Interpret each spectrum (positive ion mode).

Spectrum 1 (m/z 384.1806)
99.0807/38
115.0755/111 [C6H11O2+]
117.0548/207 [C5H9O3+]
117.0911/1000 [C6H13O2+]
131.0702/112 [C6H11O3+]
135.0803/123 [C9H11O+]
145.0858/35
156.0653/381 [C7H10NO3+]
175.1327/408 [C9H19O3+]
233.1743/122
251.1848/40
265.1219/103 [C18H17O2+]
367.2686/237
384.1783/37 [precursor]
-> Ion formula probably C22H26NO5+. This ion alone may not settle the call. Elutes at 374 s.

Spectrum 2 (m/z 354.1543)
79.0547/63 [C6H7+]
81.0704/350 [C6H9+]
85.0652/125 [C5H9O+]
88.0761/48 [C4H10NO+]
99.0808/417 [C6H11O+]
113.0963/586 [C7H13O+]
116.0707/309 [C5H10NO2+]
131.0702/99 [C6H11O3+]
143.0702/66 [C7H11O3+]
145.0858/138 [C7H13O3+]
157.0858/804 [C8H13O3+]
171.1013/1000 [C9H15O3+]
294.1330/161 [C15H20NO5+ (C2H4O2 lost)]
354.1541/101 [precursor]
-> Likely formula C17H23NO7 ([M+H]+, ion C17H24NO7+). Elutes at 387 s.

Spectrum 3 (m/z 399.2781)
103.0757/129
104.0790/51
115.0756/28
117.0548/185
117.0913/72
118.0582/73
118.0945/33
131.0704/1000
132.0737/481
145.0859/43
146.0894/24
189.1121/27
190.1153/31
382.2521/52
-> Likely formula C18H36O8 ([M+NH4]+, ion C18H40NO8+). What was isolated is the M+1 isotope of that ion. Elutes at 391 s.

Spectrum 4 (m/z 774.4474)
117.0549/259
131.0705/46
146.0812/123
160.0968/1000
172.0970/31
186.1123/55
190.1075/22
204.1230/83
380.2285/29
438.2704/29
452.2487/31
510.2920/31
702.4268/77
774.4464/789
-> By mass alone: 160.0968 C7H14NO3+, 146.0812 C6H12NO3+, 117.0549 C5H9O3+. Formula: undetermined. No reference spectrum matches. Elutes at 406 s.

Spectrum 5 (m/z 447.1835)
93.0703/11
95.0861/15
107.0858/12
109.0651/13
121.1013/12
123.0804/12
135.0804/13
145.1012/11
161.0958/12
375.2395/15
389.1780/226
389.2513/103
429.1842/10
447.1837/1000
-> By mass alone: 161.0958 C11H13O+, 135.0804 C9H11O+, 123.0804 C8H11O+, 121.1013 C9H13+, 109.0651 C7H9O+, 107.0858 C8H11+. Formula: undetermined. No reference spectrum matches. Elutes at 406 s.

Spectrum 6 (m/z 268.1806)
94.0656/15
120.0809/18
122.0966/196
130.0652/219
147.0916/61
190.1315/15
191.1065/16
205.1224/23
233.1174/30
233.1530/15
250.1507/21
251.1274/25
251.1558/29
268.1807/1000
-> Formula candidates: C17H22N3+, score 0.90. If right, neutral C17H21N3, [M+H]+. Under C17H22N3+: main product ions: 147.0916 C9H11N2+, 130.0652 C9H8N+, 122.0966 C8H12N+, 120.0809 C8H10N+, 94.0656 C6H8N+. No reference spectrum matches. Elutes at 414 s.

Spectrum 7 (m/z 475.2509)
159.1168/22
331.2088/731 [C15H32NaO6+]
403.2301/901 [C18H36NaO8+ (C3H4O2 lost)]
475.2513/1000 [precursor]
-> Likely formula C21H40O10 ([M+Na]+, ion C21H40NaO10+). Class: Carboxylic acids and derivatives. Elutes at 423 s.

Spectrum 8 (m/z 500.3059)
87.0446/34
89.0603/62 [C4H9O2+]
101.0601/50 [C5H9O2+]
103.0395/37
103.0758/144 [C5H11O2+]
115.0757/54 [C6H11O2+]
117.0549/1000 [C5H9O3+]
117.0912/62 [C6H13O2+]
131.0704/780 [C6H11O3+]
141.0911/41 [C8H13O2+]
144.1019/40
145.0859/142 [C7H13O3+]
161.0809/43 [C7H13O4+]
175.0967/80 [C8H15O4+]
-> Ion formula probably C22H46NO11+. Elutes at 426 s.

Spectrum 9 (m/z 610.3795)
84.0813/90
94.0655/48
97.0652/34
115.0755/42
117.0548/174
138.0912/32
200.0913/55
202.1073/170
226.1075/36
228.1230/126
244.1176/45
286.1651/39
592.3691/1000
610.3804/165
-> Mass differences fit H2O to 592.3691. Formula candidates: C29H56NO12+, score 0.88. If right, neutral C29H55NO12, [M+H]+. Under C29H56NO12+: fragment formulas: 592.3691 C29H54NO11+, 244.1176 C11H18NO5+, 228.1230 C11H18NO4+, 202.1073 C9H16NO4+, 200.0913 C9H14NO4+, 117.0548 C5H9O3+, 115.0755 C6H11O2+, 94.0655 C6H8N+, 84.0813 C5H10N+. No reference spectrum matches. Elutes at 432 s.

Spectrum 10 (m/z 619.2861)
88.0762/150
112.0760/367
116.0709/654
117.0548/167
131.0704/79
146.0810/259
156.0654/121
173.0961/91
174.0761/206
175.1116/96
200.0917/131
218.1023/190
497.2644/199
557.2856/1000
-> Formula candidates: C31H43N2O11+, score 0.64. If right, neutral C31H42N2O11, [M+H]+. Under C31H43N2O11+: assigned ions: 557.2856 C30H41N2O8+, 497.2644 C28H37N2O6+, 218.1023 C9H16NO5+, 200.0917 C9H14NO4+, 175.1116 C12H15O+, 174.0761 C7H12NO4+, 173.0961 C12H13O+, 156.0654 C7H10NO3+, 146.0810 C6H12NO3+, 131.0704 C6H11O3+, 117.0548 C5H9O3+, 116.0709 C5H10NO2+, 112.0760 C6H10NO+, 88.0762 C4H10NO+. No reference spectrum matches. Elutes at 440 s.

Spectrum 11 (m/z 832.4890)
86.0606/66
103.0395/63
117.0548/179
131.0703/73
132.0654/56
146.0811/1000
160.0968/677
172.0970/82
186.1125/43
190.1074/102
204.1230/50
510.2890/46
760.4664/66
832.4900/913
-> By mass alone: 172.0970 C8H14NO3+, 160.0968 C7H14NO3+, 146.0811 C6H12NO3+, 132.0654 C5H10NO3+, 131.0703 C6H11O3+, 117.0548 C5H9O3+, 103.0395 C4H7O3+. Formula: undetermined. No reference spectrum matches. Elutes at 440 s.

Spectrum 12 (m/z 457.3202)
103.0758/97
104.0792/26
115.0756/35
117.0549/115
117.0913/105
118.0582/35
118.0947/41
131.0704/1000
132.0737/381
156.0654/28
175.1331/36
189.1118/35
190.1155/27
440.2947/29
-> Likely formula C21H42O9 ([M+NH4]+, ion C21H46NO9+). What was isolated is the M+1 isotope of that ion. Elutes at 444 s.

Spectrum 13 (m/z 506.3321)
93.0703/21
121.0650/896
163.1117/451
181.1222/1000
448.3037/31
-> Formula candidates: C25H48NO9+, score 0.88. Under C25H48NO9+: assigned ions: 181.1222 C11H17O2+, 163.1117 C11H15O+, 121.0650 C8H9O+. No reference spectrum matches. Elutes at 444 s.

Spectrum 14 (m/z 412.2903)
81.0705/28
87.0446/279 [C4H7O2+]
115.0756/80 [C6H11O2+]
116.0709/29
117.0548/72 [C5H9O3+]
117.0912/117 [C6H13O2+]
131.0704/245 [C6H11O3+]
145.0859/1000 [C7H13O3+]
171.1015/29
175.1329/55 [C9H19O3+]
331.1901/27
345.1693/26
359.1842/38
377.1952/43
-> Likely formula C19H38O8 ([M+NH4]+, ion C19H42NO8+). Elutes at 445 s.
Structure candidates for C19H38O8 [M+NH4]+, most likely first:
- CCCCOCCOCCOCCOCCOCCOCCC(=O)OCC 46%
- CCC(C)COCCOCCOCCOCCOCCOCCC(=O)OC 4%
- not listed 50%

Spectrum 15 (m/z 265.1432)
119.0856/100 [C9H11+]
131.0855/105 [C10H11+]
145.1012/132 [C11H13+]
159.1167/184 [C12H15+]
173.1324/117 [C13H17+ (C2H4O4 lost)]
187.1116/406 [C13H15O+ (C2H6O3 lost)]
201.1272/121 [C14H17O+ (CH2O2 + H2O lost)]
205.1221/303 [C13H17O2+ (C2H4O2 lost)]
215.1065/1000 [C14H15O2+ (CH6O2 lost)]
219.1378/253 [C14H19O2+ (CH2O2 lost)]
229.1223/99 [C15H17O2+ (2 H2O lost)]
247.1326/352 [C15H19O3+ (H2O lost)]
247.1689/111
265.1432/328 [precursor]
-> Tentatively CC(C(=O)O)=C1CCC2(C)CCC(=O)C(C)C2C1=O or a related isomer (C15H20O4, [M+H]+). Elutes at 447 s.

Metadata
Source given for the study: environmental samples
MS platform: Q Exactive
Preparation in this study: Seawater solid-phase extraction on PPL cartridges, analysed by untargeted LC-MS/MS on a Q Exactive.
Material: coastal sea water DOM
Extract: PPL solid-phase extraction
Study: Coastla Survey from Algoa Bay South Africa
